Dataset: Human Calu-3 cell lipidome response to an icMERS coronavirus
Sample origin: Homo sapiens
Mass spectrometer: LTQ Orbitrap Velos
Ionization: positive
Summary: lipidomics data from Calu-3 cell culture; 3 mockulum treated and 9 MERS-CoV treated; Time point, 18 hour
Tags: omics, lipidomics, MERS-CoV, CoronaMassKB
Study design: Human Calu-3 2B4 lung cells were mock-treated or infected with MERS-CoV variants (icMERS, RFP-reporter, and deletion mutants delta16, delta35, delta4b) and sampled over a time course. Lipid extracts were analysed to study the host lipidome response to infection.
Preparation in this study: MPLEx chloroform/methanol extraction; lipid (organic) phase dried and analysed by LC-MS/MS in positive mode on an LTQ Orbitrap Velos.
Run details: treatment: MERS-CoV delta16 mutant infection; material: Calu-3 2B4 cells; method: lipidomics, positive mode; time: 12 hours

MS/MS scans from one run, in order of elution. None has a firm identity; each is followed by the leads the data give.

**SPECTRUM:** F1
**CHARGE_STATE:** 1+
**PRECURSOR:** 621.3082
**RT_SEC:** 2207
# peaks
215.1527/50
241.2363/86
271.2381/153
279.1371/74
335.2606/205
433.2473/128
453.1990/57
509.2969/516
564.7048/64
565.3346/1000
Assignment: Composition C33H51O7P2+; not identified further. This scan alone may not settle the call. Much of the strong signal is not assigned to this ion.

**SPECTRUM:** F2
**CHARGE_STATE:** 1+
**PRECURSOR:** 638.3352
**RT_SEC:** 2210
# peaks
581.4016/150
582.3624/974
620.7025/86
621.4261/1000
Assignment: Tentative composition C33H54NO7P2+. This ion alone may not settle the call. Much of the strong signal is not assigned to this ion.

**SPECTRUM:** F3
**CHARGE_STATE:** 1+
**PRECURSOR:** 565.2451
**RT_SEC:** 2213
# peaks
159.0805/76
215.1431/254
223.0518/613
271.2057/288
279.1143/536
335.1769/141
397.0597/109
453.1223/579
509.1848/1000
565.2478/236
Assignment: Tentative composition C29H43O7P2+.
Peaks:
- 159.0805 C11H11O+
- 215.1431 C15H19O+
- 223.0518 C11H12O3P+
- 271.2057 C19H27O+
- 279.1143 C15H20O3P+
- 335.1769 C19H28O3P+
- 397.0597 C17H19O7P2+
- 453.1223 C21H27O7P2+
- 509.1848 C25H35O7P2+ (loss of C4H8)
- 565.2478 precursor
